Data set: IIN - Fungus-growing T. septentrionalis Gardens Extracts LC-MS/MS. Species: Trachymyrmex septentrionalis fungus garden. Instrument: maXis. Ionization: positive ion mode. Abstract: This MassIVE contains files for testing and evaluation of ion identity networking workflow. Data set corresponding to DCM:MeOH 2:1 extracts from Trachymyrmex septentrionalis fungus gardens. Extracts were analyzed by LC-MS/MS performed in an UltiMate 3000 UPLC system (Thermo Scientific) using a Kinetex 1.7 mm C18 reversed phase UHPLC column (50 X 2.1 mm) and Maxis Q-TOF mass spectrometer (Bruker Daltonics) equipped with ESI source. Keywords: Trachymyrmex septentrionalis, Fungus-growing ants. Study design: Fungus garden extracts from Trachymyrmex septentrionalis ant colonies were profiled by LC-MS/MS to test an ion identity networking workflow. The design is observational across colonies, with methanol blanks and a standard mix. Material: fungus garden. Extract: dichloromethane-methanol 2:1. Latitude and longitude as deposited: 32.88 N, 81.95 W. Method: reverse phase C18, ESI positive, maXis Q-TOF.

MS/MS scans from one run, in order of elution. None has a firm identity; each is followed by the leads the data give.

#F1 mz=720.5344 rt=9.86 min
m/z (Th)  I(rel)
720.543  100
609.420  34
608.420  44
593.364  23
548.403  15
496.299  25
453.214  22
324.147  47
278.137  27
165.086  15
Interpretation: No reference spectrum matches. No confident formula.

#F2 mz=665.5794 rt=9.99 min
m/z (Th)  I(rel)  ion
411.356  29  C24H47N2O3+
369.314  48  C21H41N2O3+
352.304  29
352.279  43
351.298  48  C21H39N2O2+
239.058  31
237.223  39
221.045  51
133.098  41  C5H13N2O2+
115.086  100  C5H11N2O+
Interpretation: Best ion formula, uncertain: C40H77N2O5+. This scan alone may not settle the call. Estimated probability 0.74.

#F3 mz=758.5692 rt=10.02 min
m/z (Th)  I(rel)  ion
756.536  47
755.511  54
617.543  33
603.517  47
272.108  33
271.098  40  C16H15O4+
195.004  100  C5H8O6P+
191.148  30
109.103  32
95.086  32  C7H11+
Interpretation: Best ion formula, uncertain: C42H81NO8P+. Likely class: Glycerophospholipids. Estimated probability 0.74.

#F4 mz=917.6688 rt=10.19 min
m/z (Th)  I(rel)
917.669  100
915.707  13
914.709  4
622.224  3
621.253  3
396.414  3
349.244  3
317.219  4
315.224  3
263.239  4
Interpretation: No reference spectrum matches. No confident formula.

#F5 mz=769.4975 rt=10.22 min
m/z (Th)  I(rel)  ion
769.503  8  precursor
705.412  13
576.499  8
575.501  17
370.135  7
265.243  7
197.004  9
195.000  100
176.991  11  C3H7NaO5P+
140.078  8
Interpretation: Ion C40H75NaO10P+, likely [M+Na]+ of C40H75O10P; structure open. Likely class: Glycerophospholipids. Estimated probability 0.92.

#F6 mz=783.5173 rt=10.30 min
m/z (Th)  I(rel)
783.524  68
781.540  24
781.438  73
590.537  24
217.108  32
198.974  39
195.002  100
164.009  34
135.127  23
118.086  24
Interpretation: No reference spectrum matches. No confident formula. Small ions: 118.086 C5H12NO2+.

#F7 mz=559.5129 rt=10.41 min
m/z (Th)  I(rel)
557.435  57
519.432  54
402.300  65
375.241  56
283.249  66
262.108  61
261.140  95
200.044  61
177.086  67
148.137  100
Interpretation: Ion formula C34H68N2NaO2+; adduct and structure open. Another ion of the same compound would help confirm this.

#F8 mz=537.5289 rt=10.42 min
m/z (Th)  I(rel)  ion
299.303  13  C18H39N2O+
283.285  17
282.278  100  C18H36NO+
281.293  14  C18H37N2+
Interpretation: [M+H]+ of C34H68N2O2; a weak lead is N-[2-(hexadecanoylamino)ethyl]hexadecanamide, CCCCCCCCCCCCCCCC(=O)NCCNC(=O)CCCCCCCCCCCCCCC or something close to it. Likely class: Fatty Acyls. Estimated probability 0.66.
Chance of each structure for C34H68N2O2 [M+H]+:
N-[2-(hexadecanoylamino)ethyl]hexadecanamide, CCCCCCCCCCCCCCCC(=O)NCCNC(=O)CCCCCCCCCCCCCCC (0.66)
not listed (0.34)

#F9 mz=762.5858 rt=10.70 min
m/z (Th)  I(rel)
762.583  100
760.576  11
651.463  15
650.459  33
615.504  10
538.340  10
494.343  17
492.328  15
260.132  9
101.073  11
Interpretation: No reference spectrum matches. No confident formula.

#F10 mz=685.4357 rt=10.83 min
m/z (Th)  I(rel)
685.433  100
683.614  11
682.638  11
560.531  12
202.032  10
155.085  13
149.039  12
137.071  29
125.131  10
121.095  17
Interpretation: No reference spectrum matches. No confident formula. Small ions: 125.131 C9H17+.

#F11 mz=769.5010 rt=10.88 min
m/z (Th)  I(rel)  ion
769.494  10  precursor
767.500  7
629.474  6
586.982  5
575.495  15
494.444  5
375.724  5
327.232  5
195.050  5  C6H11O7+
195.001  100
Interpretation: Best ion formula, uncertain: C40H75NaO10P+.

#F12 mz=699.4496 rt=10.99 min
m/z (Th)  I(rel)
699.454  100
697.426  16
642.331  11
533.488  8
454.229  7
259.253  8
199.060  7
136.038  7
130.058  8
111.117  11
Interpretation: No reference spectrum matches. No confident formula. Small ions: 111.117 C8H15+.

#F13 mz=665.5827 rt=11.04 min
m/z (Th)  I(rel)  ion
665.578  30  precursor
483.265  37
387.319  34  C21H43N2O4+
369.313  58  C21H41N2O3+
352.290  43
351.299  84  C21H39N2O2+
333.298  26  C19H41O4+
301.059  33
116.069  29
115.085  100  C5H11N2O+
Interpretation: Ion C40H77N2O5+, likely [M+H]+ of C40H76N2O5; structure open. Likely class: Carboxylic acids and derivatives. Estimated probability 0.80.
Chance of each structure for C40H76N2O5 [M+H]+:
CCCCCCCCCCCCCC(CC(=O)NC(CCCN)C(=O)O)OC(=O)CCCCCCCCCC1CC1CCCCCC (0.20)
CCCCCCCCCC=CCCCCCCCC(=O)OC(CCCCCCCC)CCCCCCC(=O)NC(CCCN)C(=O)O (0.15)
not listed (0.65)

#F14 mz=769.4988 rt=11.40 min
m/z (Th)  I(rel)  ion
769.502  32  precursor
767.576  23
767.484  13
577.546  11
383.003  13
309.153  12
271.119  10  C13H19O6+
195.003  100  C3H9NaO6P+
176.999  17  C3H6NaO7+
135.113  11
Interpretation: Best ion formula, uncertain: C40H75NaO10P+.

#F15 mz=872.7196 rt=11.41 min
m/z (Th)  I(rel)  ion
870.694  11
869.678  9
805.492  8
734.642  9
575.497  8
310.280  37
309.278  100  C20H37O2+
226.950  10
177.123  7
151.129  7
Interpretation: Best ion formula, uncertain: C50H98NO10+. Estimated probability 0.60.
Chance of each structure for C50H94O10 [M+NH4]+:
CCCCCCCCC=CCCCCCCCC(=O)OCCOCCOCCOCCOCCOCCOCCOC(=O)CCCCCCCC=CCCCCCCCC (0.13)
not listed (0.87)

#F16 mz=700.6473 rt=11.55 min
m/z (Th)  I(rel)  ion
698.625  10
682.655  17
664.605  14
425.230  10
424.410  13
300.292  19  C18H38NO2+
282.280  100  C18H36NO+
270.275  11
264.265  24
252.274  17
Interpretation: Best ion formula, uncertain: C42H86NO6+. Estimated probability 0.57.

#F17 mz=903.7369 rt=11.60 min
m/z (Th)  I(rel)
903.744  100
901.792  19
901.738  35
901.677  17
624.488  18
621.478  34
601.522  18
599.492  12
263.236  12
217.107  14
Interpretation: Best ion formula, uncertain: C59H99O6+. This scan alone may not settle the call.

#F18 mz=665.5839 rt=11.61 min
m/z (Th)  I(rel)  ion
665.577  66  precursor
411.357  26  C24H47N2O3+
387.319  33  C21H43N2O4+
370.316  24
369.316  51
352.283  52  C21H38NO3+
351.298  100  C21H39N2O2+
333.284  22
116.069  17
115.088  72
Interpretation: Ion C40H77N2O5+, likely [M+H]+ of C40H76N2O5; structure open. Likely class: Carboxylic acids and derivatives. Estimated probability 0.78.
Chance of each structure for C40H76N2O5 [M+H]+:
CCCCCCCCCCCCCC(CC(=O)NC(CCCN)C(=O)O)OC(=O)CCCCCCCCCC1CC1CCCCCC (0.20)
CCCCCCCCCC=CCCCCCCCC(=O)OC(CCCCCCCC)CCCCCCC(=O)NC(CCCN)C(=O)O (0.14)
not listed (0.66)

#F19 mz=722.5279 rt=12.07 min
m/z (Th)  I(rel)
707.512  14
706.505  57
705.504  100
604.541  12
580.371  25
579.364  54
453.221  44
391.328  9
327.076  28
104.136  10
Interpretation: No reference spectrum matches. Formula candidates: C40H72N3O8+, score 0.22. Precursor loses NH3 to 705.504.

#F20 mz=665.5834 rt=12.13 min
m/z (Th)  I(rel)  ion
665.585  24  precursor
411.349  11  C25H47O4+
369.309  35  C21H41N2O3+
353.285  12  C25H37O+
352.285  26  C21H38NO3+
351.299  45  C21H39N2O2+
238.224  11
237.226  15
141.064  12
115.086  100  C5H11N2O+
Interpretation: Best ion formula, uncertain: C40H77N2O5+. Likely class: Carboxylic acids and derivatives. Estimated probability 0.58.
Chance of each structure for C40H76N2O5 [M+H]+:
CCCCCCCCCCCCCC(CC(=O)NC(CCCN)C(=O)O)OC(=O)CCCCCCCCCC1CC1CCCCCC (0.20)
CCCCCCCCCC=CCCCCCCCC(=O)OC(CCCCCCCC)CCCCCCC(=O)NC(CCCN)C(=O)O (0.14)
not listed (0.66)

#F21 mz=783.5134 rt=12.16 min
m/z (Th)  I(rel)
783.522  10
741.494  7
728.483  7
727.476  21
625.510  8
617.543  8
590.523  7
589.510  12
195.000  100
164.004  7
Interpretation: Best ion formula, uncertain: C41H77NaO10P+.

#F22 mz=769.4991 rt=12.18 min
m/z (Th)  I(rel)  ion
769.494  10  precursor
729.495  7
728.490  33
727.479  54
706.501  5
625.518  6
576.517  6
575.505  9
196.004  6
195.003  100  C3H9NaO6P+
Interpretation: Best ion formula, uncertain: C40H75NaO10P+.

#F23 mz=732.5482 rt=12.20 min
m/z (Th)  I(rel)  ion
729.493  42
728.517  19
593.536  38
592.533  51
591.536  100  C38H71O4+
590.520  14
589.513  15
322.318  16
279.268  37  C19H35O+
134.981  14
Interpretation: Best ion formula, uncertain: C40H79NO8P+. Likely class: Glycerophospholipids. Estimated probability 0.75.

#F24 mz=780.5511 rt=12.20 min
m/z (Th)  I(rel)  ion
780.544  25  precursor
737.503  25  C40H75NaO8P+ (loss of C2H5N)
723.507  22
639.560  21
639.528  31  C40H72NaO4+
617.546  35
603.542  34
195.002  100  C3H9NaO6P+
184.075  42
164.008  47  C2H8NNaO4P+
Interpretation: Best ion formula, uncertain: C42H80NNaO8P+. Estimated probability 0.57.
